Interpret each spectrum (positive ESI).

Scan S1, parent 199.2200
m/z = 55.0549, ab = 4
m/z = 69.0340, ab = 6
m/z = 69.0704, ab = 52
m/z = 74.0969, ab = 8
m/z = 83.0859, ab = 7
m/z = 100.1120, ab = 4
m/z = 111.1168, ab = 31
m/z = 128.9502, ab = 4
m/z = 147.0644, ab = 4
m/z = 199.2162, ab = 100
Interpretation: No annotation. RT = 6.4 min

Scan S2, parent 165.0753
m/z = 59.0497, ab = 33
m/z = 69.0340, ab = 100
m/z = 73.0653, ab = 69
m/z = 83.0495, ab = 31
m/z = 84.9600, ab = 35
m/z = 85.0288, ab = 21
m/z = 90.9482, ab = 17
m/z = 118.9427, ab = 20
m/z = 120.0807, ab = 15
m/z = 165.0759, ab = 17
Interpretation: Low-mass fragments fit 73.0653 C4H9O+, 59.0497 C3H7O+. RT = 6.6 min

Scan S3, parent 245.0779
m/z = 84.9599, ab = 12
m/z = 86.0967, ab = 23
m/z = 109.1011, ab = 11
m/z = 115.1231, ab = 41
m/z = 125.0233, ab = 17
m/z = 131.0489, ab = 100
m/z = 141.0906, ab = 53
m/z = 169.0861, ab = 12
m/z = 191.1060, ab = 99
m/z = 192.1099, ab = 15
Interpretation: Low-mass fragments fit 169.0861 C9H13O3+, 141.0906 C8H13O2+, 125.0233 C6H5O3+, 109.1011 C8H13+, 86.0967 C5H12N+. Often a marker: 86.0967 (leucine or isoleucine immonium); isomers are possible. RT = 6.7 min

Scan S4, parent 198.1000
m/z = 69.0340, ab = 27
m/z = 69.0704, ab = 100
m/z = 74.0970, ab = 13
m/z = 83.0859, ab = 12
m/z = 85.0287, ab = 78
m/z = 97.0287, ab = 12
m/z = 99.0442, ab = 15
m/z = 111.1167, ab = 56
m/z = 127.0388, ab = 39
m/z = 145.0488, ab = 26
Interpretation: Low-mass fragments fit 127.0388 C6H7O3+, 74.0970 C4H12N+, 69.0704 C5H9+. RT = 6.1 min

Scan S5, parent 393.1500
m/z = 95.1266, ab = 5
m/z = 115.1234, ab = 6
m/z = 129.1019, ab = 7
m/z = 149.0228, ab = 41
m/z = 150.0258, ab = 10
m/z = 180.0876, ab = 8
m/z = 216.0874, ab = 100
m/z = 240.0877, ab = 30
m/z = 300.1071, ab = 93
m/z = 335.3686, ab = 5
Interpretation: Tentatively COC(=O)NC(C(=O)OC)C(O)Cc1c(C)nc2n(C)c3nc[nH]c3c(=O)n12 (C16H20N6O6, [M+H]+). (p = 0.63). RT = 6.6 min.
Possible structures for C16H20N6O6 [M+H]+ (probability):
  COC(=O)NC(C(=O)OC)C(O)Cc1c(C)nc2n(C)c3nc[nH]c3c(=O)n12, p=0.63
  none of these, p=0.37
Peak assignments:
  115.1234 C6H15N2+
  129.1019 C6H13N2O+
  149.0228 C8H5O3+
  180.0876 C7H10N5O+
  240.0877 C12H10N5O+
  300.1071 C11H16N4O6+•

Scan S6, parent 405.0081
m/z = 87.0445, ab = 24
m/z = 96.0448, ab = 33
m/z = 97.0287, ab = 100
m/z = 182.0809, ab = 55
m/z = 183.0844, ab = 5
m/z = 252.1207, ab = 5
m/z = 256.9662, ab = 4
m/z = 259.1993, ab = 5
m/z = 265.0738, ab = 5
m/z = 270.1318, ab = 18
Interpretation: Likely Uridine 5'-diphosphate, O=c1ccn(C2OC(COP(=O)(O)OP(=O)(O)O)C(O)C2O)c(=O)[nH]1 or a close isomer (C9H14N2O12P2, [M+H]+). Likely class: Pyrimidine nucleotides. (p = 0.88). RT = 6.5 min.
Possible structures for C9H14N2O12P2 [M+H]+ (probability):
  Uridine 5'-diphosphate, O=c1ccn(C2OC(COP(=O)(O)OP(=O)(O)O)C(O)C2O)c(=O)[nH]1, p=0.39
  O=c1ccn(C2OC(COP(=O)(O)O)C(OP(=O)(O)O)C2O)c(=O)[nH]1, p=0.08
  none of these, p=0.53
Peak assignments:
  87.0445 C4H7O2+
  96.0448 C5H6NO+
  97.0287 C5H5O2+
  182.0809 C9H12NO3+

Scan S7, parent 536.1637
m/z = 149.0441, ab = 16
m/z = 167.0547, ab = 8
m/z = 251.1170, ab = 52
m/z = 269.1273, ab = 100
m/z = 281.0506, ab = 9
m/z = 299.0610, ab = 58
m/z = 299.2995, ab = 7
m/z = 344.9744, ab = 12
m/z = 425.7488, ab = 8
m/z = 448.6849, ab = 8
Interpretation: Likely siloxane background ion. (p = 0.95). RT = 6.7 min

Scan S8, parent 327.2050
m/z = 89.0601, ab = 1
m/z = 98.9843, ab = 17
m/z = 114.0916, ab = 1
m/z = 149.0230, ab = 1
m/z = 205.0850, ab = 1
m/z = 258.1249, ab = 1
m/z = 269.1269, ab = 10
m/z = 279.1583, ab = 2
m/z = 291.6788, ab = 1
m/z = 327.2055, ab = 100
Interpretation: Low-mass fragments fit 114.0916 C6H12NO+, 89.0601 C4H9O2+. RT = 6.3 min

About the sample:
The study covers: Bacteria, Fungi
Acquired on: Q Exactive Plus
Setting: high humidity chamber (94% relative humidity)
Material: building material coupon swab
Title: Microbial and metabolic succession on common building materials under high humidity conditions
